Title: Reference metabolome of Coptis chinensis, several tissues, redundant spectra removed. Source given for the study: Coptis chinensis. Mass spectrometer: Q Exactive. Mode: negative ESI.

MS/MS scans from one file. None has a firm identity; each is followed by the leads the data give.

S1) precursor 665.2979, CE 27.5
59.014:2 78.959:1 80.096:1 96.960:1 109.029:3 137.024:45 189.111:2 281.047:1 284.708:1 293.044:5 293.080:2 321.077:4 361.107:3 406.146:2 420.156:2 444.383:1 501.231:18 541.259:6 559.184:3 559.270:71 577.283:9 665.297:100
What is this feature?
Tentative formulas, best first: C38H41N4O7- (84% of fragment height). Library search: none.

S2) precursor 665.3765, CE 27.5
59.014:38[C2H3O2-] 61.988:8 66.937:2 71.014:24[C3H3O2-] 85.030:2 87.009:3 89.024:35[C3H5O3-] 101.024:17[C4H5O3-] 103.094:2 113.024:13[C5H5O3-] 119.035:10[C4H7O4-] 143.035:2 149.045:3 171.807:2 179.057:8[C6H11O6-] 180.912:2 255.234:3 269.213:3 281.249:100[C18H33O2-] 290.068:2 295.264:4 323.099:10[C12H19O10-] 341.110:13[C12H21O11-] 605.355:79[C30H53O12- loss of C2H4O2]
Annotation?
Best ion formula, uncertain: C32H57O14-. Confidence 0.70.
Structure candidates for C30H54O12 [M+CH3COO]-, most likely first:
- CCCCCCCCC=CCCCCCCCC(=O)OCC1OC(OC2(CO)OC(CO)C(O)C2O)C(O)C(O)C1O (0.07)
- CCCCCCCCC=CCCCCCCCC(=O)OCC1OC(OC2OC(CO)C(O)C(O)C2O)C(O)C(O)C1O (0.05)
- CCCCCCCCC=CCCCCCCCC(=O)OCC1OC(CO)(OC2OC(CO)C(O)C(O)C2O)C(O)C1O (0.03)
- CCCCCCCCC=CCCCCCCCC(=O)OCC1(OC2OC(CO)C(O)C(O)C2O)OC(CO)C(O)C1O (0.03)
- none of these (0.82)

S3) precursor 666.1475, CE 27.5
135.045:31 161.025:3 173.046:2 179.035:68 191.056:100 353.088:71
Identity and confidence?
Tentative formulas, best first: C32H28NO15- (100% of fragment height). The first would be C32H29NO15 as [M-H]-. Assuming C32H28NO15-: main product ions: 353.088 C16H17O9-, 191.056 C7H11O6-, 179.035 C9H7O4-, 135.045 C8H7O2-. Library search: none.
